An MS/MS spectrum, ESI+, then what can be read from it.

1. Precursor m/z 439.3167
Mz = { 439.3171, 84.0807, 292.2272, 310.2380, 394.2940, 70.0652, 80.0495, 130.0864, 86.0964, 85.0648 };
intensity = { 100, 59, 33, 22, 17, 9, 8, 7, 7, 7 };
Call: Ion formula probably C24H43N2O5+. Observed at 4.5 min.
Annotated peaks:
70.0652 = C4H8N+
80.0495 = C5H6N+
84.0807 = C5H10N+
85.0648 = C5H9O+
86.0964 = C5H12N+
130.0864 = C6H12NO2+
292.2272 = C18H30NO2+ (loss of C6H13NO3)
310.2380 = C18H32NO3+ (loss of C6H11NO2)
394.2940 = C23H40NO4+ (loss of CH3NO)
439.3171 = C24H43N2O5+ (precursor)

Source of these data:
Species: Mus musculus
Instrument: Q Exactive
Study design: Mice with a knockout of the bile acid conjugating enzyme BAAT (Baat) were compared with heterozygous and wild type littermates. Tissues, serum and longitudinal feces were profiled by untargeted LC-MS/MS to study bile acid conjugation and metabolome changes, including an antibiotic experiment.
Genotype: heterozygous Baat knockout
Extract: 70% methanol
Material: feces
Dataset: BAAT knockout mouse metabolome
